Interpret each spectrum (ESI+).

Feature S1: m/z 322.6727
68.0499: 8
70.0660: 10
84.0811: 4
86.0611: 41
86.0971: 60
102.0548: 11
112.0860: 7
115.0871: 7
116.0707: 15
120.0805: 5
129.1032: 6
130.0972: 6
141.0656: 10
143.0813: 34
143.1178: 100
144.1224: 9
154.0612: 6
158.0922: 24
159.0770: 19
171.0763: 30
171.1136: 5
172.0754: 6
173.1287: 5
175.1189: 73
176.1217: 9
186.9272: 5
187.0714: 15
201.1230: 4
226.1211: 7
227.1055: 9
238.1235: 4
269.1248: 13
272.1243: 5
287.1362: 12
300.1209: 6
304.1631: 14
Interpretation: Small ions: 120.0805 C8H10N+, 116.0707 C5H10NO2+, 115.0871 C5H11N2O+, 102.0548 C4H8NO2+, 86.0971 C5H12N+, 68.0499 C4H6N+. Elutes at 0.7 min.

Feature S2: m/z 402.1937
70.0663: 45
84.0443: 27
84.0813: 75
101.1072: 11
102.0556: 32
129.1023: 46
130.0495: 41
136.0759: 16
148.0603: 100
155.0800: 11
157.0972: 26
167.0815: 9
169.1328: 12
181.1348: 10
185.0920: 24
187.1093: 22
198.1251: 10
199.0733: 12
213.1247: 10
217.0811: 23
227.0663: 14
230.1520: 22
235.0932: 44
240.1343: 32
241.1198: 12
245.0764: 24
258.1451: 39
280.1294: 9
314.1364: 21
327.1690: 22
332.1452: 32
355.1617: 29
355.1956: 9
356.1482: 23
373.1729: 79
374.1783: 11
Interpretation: Small ions: 167.0815 C8H11N2O2+, 157.0972 C7H13N2O2+, 136.0759 C8H10NO+, 130.0495 C5H8NO3+, 129.1023 C6H13N2O+, 102.0556 C4H8NO2+, 101.1072 C5H13N2+, 84.0813 C5H10N+, 84.0443 C4H6NO+. Elutes at 0.8 min.

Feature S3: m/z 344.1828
70.0657: 58 = C4H8N+
72.0813: 48 = C4H10N+
84.0451: 26 = C4H6NO+
84.0820: 20
86.0601: 7 = C4H8NO+
86.0967: 76 = C5H12N+
102.0557: 26 = C4H8NO2+
110.0711: 14 = C5H8N3+
113.0711: 5 = C5H9N2O+
116.0703: 100 = C5H10NO2+
117.0737: 7
127.0862: 24 = C6H11N2O+
129.1026: 53 = C6H13N2O+
147.1140: 7
155.0816: 23 = C7H11N2O2+ loss of C8H15NO4
156.0802: 5 = C11H10N+ loss of C4H16N2O6
156.0986: 7
167.0868: 5
181.0987: 46
182.1014: 5
185.1032: 5
185.1647: 33 = C10H21N2O+ loss of C5H5NO5
187.1079: 46 = C8H15N2O3+ loss of C7H11NO3
188.1120: 5
199.1097: 5
201.1235: 42 = C9H17N2O3+ loss of C6H9NO3
209.0914: 23 = C10H13N2O3+ loss of C5H13NO3
215.1377: 25
227.1020: 59 = C10H15N2O4+ loss of C5H11NO2
229.1212: 14 = C13H15N3O+•
230.1160: 14
233.1130: 9 = C9H17N2O5+ loss of C6H9NO
244.1302: 21 = C10H18N3O4+ loss of C5H8O2
245.1263: 8
246.1814: 5 = C11H24N3O3+ loss of C4H2O3
247.1316: 6
Interpretation: Tentative composition C15H26N3O6+. Class: Carboxylic acids and derivatives. Elutes at 0.6 min.
Possible structures for C15H25N3O6 [M+H]+ (probability): 14% Asp-Leu-Pro, CC(C)CC(NC(=O)C(N)CC(=O)O)C(=O)N1CCCC1C(=O)O | 12% Leu-Asp-Pro, CC(C)CC(N)C(=O)NC(CC(=O)O)C(=O)N1CCCC1C(=O)O | 10% Glu-Val-Pro, CC(C)C(NC(=O)C(N)CCC(=O)O)C(=O)N1CCCC1C(=O)O | 5% Asp-Ile-Pro, CCC(C)C(NC(=O)C(N)CC(=O)O)C(=O)N1CCCC1C(=O)O | 5% Val-Glu-Pro, CC(C)C(N)C(=O)NC(CCC(=O)O)C(=O)N1CCCC1C(=O)O | 54% something else

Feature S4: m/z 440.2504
70.0656: 9 = C4H8N+
71.0689: 3
84.0437: 4 = C4H6NO+
84.0814: 6 = C5H10N+
86.0614: 3
86.0982: 3
110.0712: 5 = C5H8N3+
116.0713: 3
120.0802: 5 = C8H10N+
127.0875: 5 = C6H11N2O+
129.1026: 12 = C6H13N2O+
130.0500: 10 = C5H8NO3+
136.0746: 16 = C6H8N4+•
147.0766: 40 = C5H11N2O3+
148.0788: 6
155.0804: 7
159.0766: 2
169.1334: 19 = C9H17N2O+
170.1367: 5
171.1486: 3
173.0910: 3
175.1183: 4
187.1096: 3
197.1270: 4
198.1217: 2
203.1025: 19 = C8H15N2O4+
204.1071: 4
207.1138: 3
212.1071: 3
213.0849: 2
227.1025: 11 = C10H15N2O4+
244.1292: 100 = C10H18N3O4+ loss of C10H16N2O2
245.1326: 16
266.1125: 3
280.1214: 2
286.1450: 4
Interpretation: Likely formula C20H33N5O6 ([M+H]+, ion C20H34N5O6+). A better scan would help confirm this. Elutes at 0.6 min.
Possible structures for C20H33N5O6 [M+H]+ (probability): 19% CC(C)C(NC(=O)C1CCCN1)C(=O)N1CCCC1C(=O)NC(CCC(N)=O)C(=O)O (in silico) | 81% something else

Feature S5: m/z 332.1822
70.0663: 14
72.0818: 47 = C4H10N+
84.0459: 22
84.0811: 16 = C5H10N+
86.0968: 73 = C5H12N+
90.0558: 30 = C3H8NO2+
101.9507: 13
102.0565: 16
110.0724: 17
115.0498: 18 = C4H7N2O2+
119.9630: 10
120.0790: 9
129.1017: 100 = C6H13N2O+
130.0498: 24 = C5H8NO3+
130.0853: 9 = C6H12NO2+
130.1053: 12
131.0811: 18 = C5H11N2O2+
132.1040: 21
143.1183: 14 = C7H15N2O+ loss of C7H11NO5
149.0592: 32 = C9H9O2+ loss of C5H17N3O4
155.0797: 14
157.0610: 51 = C6H9N2O3+ loss of C8H17NO3
157.0975: 13 = C7H13N2O2+ loss of C7H13NO4
157.1339: 10 = C8H17N2O+ loss of C6H9NO5
173.1269: 10
175.0701: 17
175.1075: 23 = C7H15N2O3+ loss of C7H11NO3
179.9619: 10
183.1488: 11 = C10H19N2O+ loss of C4H7NO5
187.1433: 11 = C9H19N2O2+ loss of C5H7NO4
197.9751: 24
201.0875: 66 = C8H13N2O4+ loss of C6H13NO2
201.1232: 10 = C9H17N2O3+ loss of C5H9NO3
211.1475: 9
215.1414: 19 = C13H17N3+•
215.9851: 16
Interpretation: Tentative composition C14H26N3O6+. Elutes at 0.7 min.
Possible structures for C14H25N3O6 [M+H]+ (probability): 7% Ile-Glu-Ala, CCC(C)C(N)C(=O)NC(CCC(=O)O)C(=O)NC(C)C(=O)O | 6% Glu-Ala-Leu, CC(C)CC(NC(=O)C(C)NC(=O)C(N)CCC(=O)O)C(=O)O | 4% Ala-Glu-Ile, CCC(C)C(NC(=O)C(CCC(=O)O)NC(=O)C(C)N)C(=O)O | 83% something else

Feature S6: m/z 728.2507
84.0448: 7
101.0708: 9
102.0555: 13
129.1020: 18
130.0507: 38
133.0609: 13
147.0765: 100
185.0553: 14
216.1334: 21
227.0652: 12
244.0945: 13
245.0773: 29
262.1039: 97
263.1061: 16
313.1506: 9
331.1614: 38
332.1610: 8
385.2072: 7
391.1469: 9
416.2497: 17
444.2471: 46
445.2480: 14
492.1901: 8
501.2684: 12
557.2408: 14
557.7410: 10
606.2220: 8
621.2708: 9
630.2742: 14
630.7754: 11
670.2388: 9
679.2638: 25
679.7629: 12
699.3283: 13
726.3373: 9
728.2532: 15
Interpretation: Mass differences fit H3PO4 to 630.2742. Small ions: 147.0765 C5H11N2O3+, 129.1020 C6H13N2O+, 102.0555 C4H8NO2+, 101.0708 C4H9N2O+, 84.0448 C4H6NO+. Elutes at 0.7 min.

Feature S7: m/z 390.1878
70.0656: 8 = C4H8N+
84.0448: 43 = C4H6NO+
84.0803: 8 = C5H10N+
86.0968: 100 = C5H12N+
87.0991: 9
102.0552: 45 = C4H8NO2+
110.0711: 7 = C5H8N3+
113.0707: 5 = C5H9N2O+
120.0809: 16 = C8H10N+
129.0661: 6 = C5H9N2O2+
129.1013: 19
130.0503: 47 = C5H8NO3+
131.0530: 5
143.1163: 6
148.0607: 66 = C5H10NO4+
149.0644: 5
159.0768: 7 = C6H11N2O3+
166.0864: 14 = C9H12NO2+
167.0849: 6 = C13H11+
170.1179: 7 = C9H16NO2+
187.1073: 13 = C8H15N2O3+
195.0778: 9
196.1461: 5
197.1291: 17 = C10H17N2O2+ loss of C6H11NO6
209.0904: 5
213.0876: 20 = C9H13N2O4+ loss of C7H15NO4
215.1387: 99 = C10H19N2O3+ loss of C6H9NO5
216.1439: 8
227.1064: 6 = C15H15O2+ loss of CH13N3O6
241.0819: 56 = C10H13N2O5+ loss of C6H15NO3
242.0866: 8
243.1340: 15 = C11H19N2O4+ loss of C5H9NO4
259.0938: 55
260.0963: 10
277.1011: 8
327.2162: 6
Interpretation: Tentatively Leu-Glu-Glu, CC(C)CC(N)C(=O)NC(CCC(=O)O)C(=O)NC(CCC(=O)O)C(=O)O or a related isomer (C16H27N3O8, [M+H]+). Class: Polypeptides. Elutes at 0.5 min.
Possible structures for C16H27N3O8 [M+H]+ (probability): 40% Leu-Glu-Glu, CC(C)CC(N)C(=O)NC(CCC(=O)O)C(=O)NC(CCC(=O)O)C(=O)O | 6% Ile-Glu-Glu, CCC(C)C(N)C(=O)NC(CCC(=O)O)C(=O)NC(CCC(=O)O)C(=O)O | 54% something else

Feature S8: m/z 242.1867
67.0542: 3
70.0660: 3
84.0441: 3
84.0812: 31 = C5H10N+ loss of C7H14N2O2
84.9601: 5
85.0408: 9
86.0969: 22 = C5H12N+ loss of C7H12N2O2
96.0811: 4 = C6H10N+ loss of C6H14N2O2
103.0532: 7
112.0759: 21 = C6H10NO+ loss of C6H14N2O
113.0344: 22 = C4H5N2O2+ loss of C8H19N
113.1077: 62 = C6H13N2+ loss of C6H11NO2
114.0404: 12
114.0911: 2
114.1098: 3
120.0808: 77 = C8H10N+ loss of C4H14N2O2
121.0824: 7
123.0922: 2
124.0741: 2
127.1237: 2
129.1021: 4
131.0499: 2
141.1022: 100 = C7H13N2O+ loss of C5H11NO
142.1067: 8
152.1429: 46 = C10H18N+ loss of C2H6N2O2
153.1452: 4
166.0867: 8
169.0971: 5 = C8H13N2O2+ loss of C4H11N
170.1048: 20
171.1104: 2
180.1396: 9
197.1647: 53 = C11H21N2O+ loss of CH3NO
198.1677: 5
225.1597: 87 = C12H21N2O2+ loss of NH3
226.1640: 6
242.1878: 9 = C12H24N3O2+ (precursor)
Interpretation: Tentative composition C12H24N3O2+. Elutes at 0.7 min.
Possible structures for C12H23N3O2 [M+H]+ (probability): 13% 3-(4-aminobutyl)-6-(2-methylpropyl)piperazine-2,5-dione, CC(C)CC1NC(=O)C(CCCCN)NC1=O | 87% something else

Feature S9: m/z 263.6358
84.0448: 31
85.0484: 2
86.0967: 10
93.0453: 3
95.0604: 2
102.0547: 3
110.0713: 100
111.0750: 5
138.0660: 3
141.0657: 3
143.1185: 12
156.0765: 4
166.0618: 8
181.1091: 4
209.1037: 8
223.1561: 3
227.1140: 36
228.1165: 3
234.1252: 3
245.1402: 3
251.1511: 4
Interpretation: Unassigned. Elutes at 0.8 min.

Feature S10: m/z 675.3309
86.0963: 1 = C5H12N+
112.0872: 1 = C5H10N3+
140.0805: 1
157.1088: 2 = C6H13N4O+
199.1081: 1 = C9H15N2O3+
215.1380: 1
226.1180: 1 = C10H16N3O3+
227.1020: 2 = C10H15N2O4+
241.1286: 7
242.1315: 1
243.1353: 2
258.1538: 1
259.0917: 2 = C10H15N2O6+
269.1243: 5 = C11H17N4O4+
270.1266: 1
277.1010: 1
286.1499: 2 = C10H24NO8+
340.1889: 1 = C17H22N7O+
354.2138: 1
371.2410: 1 = C16H31N6O4+
382.2089: 1 = C17H28N5O5+
417.2460: 1
483.2599: 2
500.2837: 1
511.2523: 2
528.2765: 3
529.2657: 3
530.2695: 1
546.2892: 7 = C22H40N7O9+ loss of C5H7NO3
547.2924: 2
616.2849: 1 = C26H42N5O12+ loss of CH5N3
657.3277: 1
658.3036: 12 = C27H44N7O12+ loss of NH3
659.3069: 3
660.3105: 1
675.3306: 100 = C27H47N8O12+ (precursor)
Interpretation: Likely formula C27H46N8O12 ([M+H]+, ion C27H47N8O12+). Class: Polypeptides. Elutes at 0.6 min.
Possible structures for C27H46N8O12 [M+H]+ (probability): 16% CC(C)CC(NC(=O)C(CCC(=O)O)NC(=O)C(N)CCCN=C(N)N)C(=O)NC(CCC(=O)O)C(=O)NC(CCC(=O)O)C(=O)O | 5% CCC(C)C(NC(=O)C(CCC(=O)O)NC(=O)C(N)CCCNC(=N)N)C(=O)NC(CCC(=O)O)C(=O)NC(CCC(=O)O)C(=O)O (in silico) | 79% something else

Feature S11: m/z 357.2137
70.0656: 24 = C4H8N+
72.0812: 3
84.0440: 4
84.0802: 2
86.0605: 4 = C4H8NO+
86.0965: 9 = C5H12N+
98.0608: 5 = C5H8NO+
115.0856: 3
116.0700: 4
120.0821: 2
129.1019: 10 = C6H13N2O+
130.0495: 26 = C5H8NO3+
136.0757: 4
143.1174: 3
147.0765: 70 = C5H11N2O3+
148.0790: 4
168.9631: 2
183.1491: 9 = C10H19N2O+ loss of C6H10N2O4
185.1064: 2
189.0875: 8 = C7H13N2O4+ loss of C9H16N2O
211.1470: 2
227.1028: 14 = C10H15N2O4+ loss of C6H14N2O
228.1050: 2
244.1292: 100 = C10H18N3O4+ loss of C6H11NO
245.1308: 10
279.1364: 3
357.2124: 2 = C16H29N4O5+ (precursor)
Interpretation: Tentatively Ile-Pro-Gln, CCC(C)C(N)C(=O)N1CCCC1C(=O)NC(CCC(N)=O)C(=O)O or a related isomer (C16H28N4O5, [M+H]+). Elutes at 0.8 min.
Possible structures for C16H28N4O5 [M+H]+ (probability): 38% Ile-Pro-Gln, CCC(C)C(N)C(=O)N1CCCC1C(=O)NC(CCC(N)=O)C(=O)O | 20% Leu-Pro-Gln, CC(C)CC(N)C(=O)N1CCCC1C(=O)NC(CCC(N)=O)C(=O)O | 42% something else

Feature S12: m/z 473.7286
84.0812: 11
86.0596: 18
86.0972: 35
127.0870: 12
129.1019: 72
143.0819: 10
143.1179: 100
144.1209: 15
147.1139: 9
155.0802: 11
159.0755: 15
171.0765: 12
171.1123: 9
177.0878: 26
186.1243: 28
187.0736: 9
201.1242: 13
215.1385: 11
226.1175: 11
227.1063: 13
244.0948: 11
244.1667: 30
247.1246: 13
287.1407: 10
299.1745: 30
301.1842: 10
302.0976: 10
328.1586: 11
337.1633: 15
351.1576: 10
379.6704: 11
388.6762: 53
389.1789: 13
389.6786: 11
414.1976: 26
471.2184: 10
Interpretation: Small ions: 171.0765 C7H11N2O3+, 143.1179 C7H15N2O+, 143.0819 C6H11N2O2+, 127.0870 C6H11N2O+, 86.0596 C4H8NO+, 84.0812 C5H10N+. Elutes at 0.6 min.

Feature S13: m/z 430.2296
70.0658: 36 = C4H8N+
72.0821: 12
84.0455: 24
86.0605: 25 = C4H8NO+
86.0982: 36
110.0709: 23 = C5H8N3+
116.0724: 12
127.0515: 14
127.0873: 10 = C6H11N2O+
129.1029: 47 = C6H13N2O+
130.0498: 60 = C5H8NO3+
139.0871: 8 = C7H11N2O+
142.0525: 9
143.0827: 82
143.1182: 28 = C7H15N2O+
144.0835: 14
147.0772: 55 = C5H11N2O3+
148.0601: 10 = C5H10NO4+
155.0854: 20 = C12H11+
157.0973: 13 = C7H13N2O2+
159.0762: 10 = C6H11N2O3+
171.0764: 100 = C7H11N2O3+
172.0818: 10
173.0586: 9
185.0935: 10
187.1081: 31 = C8H15N2O3+
187.1441: 10 = C9H19N2O2+
201.1247: 30
214.1331: 9 = C13H16N3+
215.1396: 9 = C10H19N2O3+
217.1186: 28 = C9H17N2O4+
240.1388: 11 = C16H18NO+ loss of C2H14N4O6
260.1617: 14
261.1636: 10
284.1573: 23 = C8H22N5O6+ loss of C10H10O
430.2250: 17 = C18H32N5O7+ (precursor)
Interpretation: Likely formula C18H31N5O7 ([M+H]+, ion C18H32N5O7+). Elutes at 0.6 min.

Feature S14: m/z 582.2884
70.0654: 10 = C4H8N+
84.0804: 3
127.0867: 10 = C6H11N2O+
129.0661: 4
129.1016: 7 = C6H13N2O+
142.0501: 4
155.0816: 11 = C7H11N2O2+
171.0761: 4
187.1074: 34 = C8H15N2O3+
211.1085: 5 = C10H15N2O3+
212.1078: 3
226.1195: 15 = C10H16N3O3+
227.1225: 3
244.1294: 16 = C10H18N3O4+
268.1299: 12
270.1306: 2
286.1391: 3
299.1373: 2
325.1557: 3
339.1691: 8
340.1665: 2
357.1786: 40
358.1795: 7
368.1887: 4
378.1758: 3
383.1914: 2
396.1909: 15 = C22H26N3O4+ loss of C3H14N4O5
397.1903: 3
454.2304: 100 = C20H32N5O7+ loss of C5H8N2O2
455.2344: 28
456.2338: 8
493.2442: 3
511.2524: 11 = C22H35N6O8+ loss of C3H5NO
558.0214: 2
564.2804: 2
582.2859: 17 = C25H40N7O9+ (precursor)
Interpretation: Likely formula C25H39N7O9 ([M+H]+, ion C25H40N7O9+). Elutes at 0.7 min.
Possible structures for C25H39N7O9 [M+H]+ (probability): 16% CC(N)C(=O)NCC(=O)N1CCCC1C(=O)N1CC(O)CC1C(=O)NCC(=O)N1CCCC1C(=O)NC(C)C(=O)O (in silico) | 84% something else

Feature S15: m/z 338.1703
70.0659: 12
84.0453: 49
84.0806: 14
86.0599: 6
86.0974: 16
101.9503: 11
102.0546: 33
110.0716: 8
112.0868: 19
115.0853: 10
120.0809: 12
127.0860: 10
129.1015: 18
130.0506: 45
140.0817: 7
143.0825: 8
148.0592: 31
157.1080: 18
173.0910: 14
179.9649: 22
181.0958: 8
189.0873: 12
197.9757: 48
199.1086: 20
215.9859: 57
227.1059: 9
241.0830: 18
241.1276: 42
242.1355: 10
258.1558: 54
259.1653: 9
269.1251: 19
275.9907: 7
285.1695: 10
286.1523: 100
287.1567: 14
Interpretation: Small ions: 157.1080 C6H13N4O+, 140.0817 C6H10N3O+, 130.0506 C5H8NO3+, 120.0809 C8H10N+, 112.0868 C5H10N3+, 110.0716 C5H8N3+, 102.0546 C4H8NO2+, 86.0599 C4H8NO+, 84.0806 C5H10N+. Elutes at 0.6 min.

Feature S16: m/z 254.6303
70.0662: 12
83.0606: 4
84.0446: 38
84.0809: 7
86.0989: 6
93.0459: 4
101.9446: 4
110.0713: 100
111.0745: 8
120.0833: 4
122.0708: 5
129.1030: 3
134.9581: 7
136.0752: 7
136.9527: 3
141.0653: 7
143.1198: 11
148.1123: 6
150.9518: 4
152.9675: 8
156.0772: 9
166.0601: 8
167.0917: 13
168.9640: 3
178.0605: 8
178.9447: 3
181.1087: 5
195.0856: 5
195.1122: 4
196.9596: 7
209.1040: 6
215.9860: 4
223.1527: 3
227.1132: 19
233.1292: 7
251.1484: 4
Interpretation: Unassigned. Elutes at 0.8 min.

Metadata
Organism: Bifidobacterium longum subsp. infantis
Instrument: impact HD
Setting: anaerobic
Strain: ATCC 15697
Time: 48 h
Extract: methanol-water (1:1)
Material: bacterial culture
Treatment: no compound mix (control)
Medium: diluted BHI
Dataset: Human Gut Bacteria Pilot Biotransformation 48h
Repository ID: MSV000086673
